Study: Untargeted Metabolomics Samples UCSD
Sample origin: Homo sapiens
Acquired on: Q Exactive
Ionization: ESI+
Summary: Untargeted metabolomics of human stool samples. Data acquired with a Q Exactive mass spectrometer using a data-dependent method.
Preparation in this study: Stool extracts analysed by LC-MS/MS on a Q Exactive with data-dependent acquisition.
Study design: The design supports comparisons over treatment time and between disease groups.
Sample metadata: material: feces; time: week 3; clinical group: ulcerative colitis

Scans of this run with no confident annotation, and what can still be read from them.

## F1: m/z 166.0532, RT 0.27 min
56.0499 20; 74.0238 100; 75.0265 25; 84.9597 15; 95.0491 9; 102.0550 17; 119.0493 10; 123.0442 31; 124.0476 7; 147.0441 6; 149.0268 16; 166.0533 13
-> Likely Methionine sulfoxide, C[S+]([O-])CCC(N)C(=O)O (C5H11NO3S, [M+H]+). Likely class: Carboxylic acids and derivatives. Confidence 0.76.
Annotated peaks: 56.0499: C3H6N+; 74.0238: C2H4NO2+ (loss of C3H8OS); 102.0550: C4H8NO2+ (piece *CCC(N)C(=O)O); 149.0268: C5H9O3S+ (loss of NH3); 166.0533: C5H12NO3S+ precursor
Possible structures for C5H11NO3S [M+H]+ (probability): Methionine sulfoxide, C[S+]([O-])CCC(N)C(=O)O (76%); not listed (24%)

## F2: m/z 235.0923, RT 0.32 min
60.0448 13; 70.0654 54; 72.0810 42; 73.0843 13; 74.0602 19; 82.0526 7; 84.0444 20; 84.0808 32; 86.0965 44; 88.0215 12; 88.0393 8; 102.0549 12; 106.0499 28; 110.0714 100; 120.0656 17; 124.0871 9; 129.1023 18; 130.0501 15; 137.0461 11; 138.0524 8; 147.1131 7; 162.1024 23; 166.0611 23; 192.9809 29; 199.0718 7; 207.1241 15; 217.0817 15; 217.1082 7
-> Best ion formula, uncertain: C8H15N2O6+. Likely class: Carboxylic acids and derivatives. Confidence 0.55.
Annotated peaks: 60.0448: C2H6NO+; 70.0654: C4H8N+; 72.0810: C4H10N+; 74.0602: C3H8NO+; 84.0444: C4H6NO+; 84.0808: C5H10N+; 86.0965: C5H12N+; 88.0393: C3H6NO2+; 102.0549: C4H8NO2+; 106.0499: C3H8NO3+; 120.0656: C4H10NO3+; 129.1023: C6H13N2O+; 130.0501: C5H8NO3+; 147.1131: C6H15N2O2+ (loss of C2O4); 199.0718: C8H11N2O4+ (loss of 2 H2O); 217.0817: C8H13N2O5+ (loss of H2O)

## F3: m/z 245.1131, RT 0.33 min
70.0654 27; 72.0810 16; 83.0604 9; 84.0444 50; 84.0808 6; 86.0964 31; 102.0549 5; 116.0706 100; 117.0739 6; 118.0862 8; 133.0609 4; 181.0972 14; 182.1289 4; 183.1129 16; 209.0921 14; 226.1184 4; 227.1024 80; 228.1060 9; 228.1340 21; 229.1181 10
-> Tentatively Glu-Pro, NC(CCC(=O)O)C(=O)N1CCCC1C(=O)O or a related isomer (C10H16N2O5, [M+H]+). Likely class: Carboxylic acids and derivatives. Confidence 0.55.
Annotated peaks: 70.0654: C4H8N+; 72.0810: C4H10N+; 83.0604: C4H7N2+; 84.0444: C4H6NO+; 84.0808: C5H10N+; 86.0964: C5H12N+; 102.0549: C4H8NO2+; 116.0706: C5H10NO2+; 118.0862: C5H12NO2+; 181.0972: C9H13N2O2+ (loss of CH2O2 + H2O); 183.1129: C9H15N2O2+ (loss of CH2O3); 209.0921: C10H13N2O3+ (loss of 2 H2O); 227.1024: C10H15N2O4+ (loss of H2O)
Possible structures for C10H16N2O5 [M+H]+ (probability): Glu-Pro, NC(CCC(=O)O)C(=O)N1CCCC1C(=O)O (55%); not listed (45%)
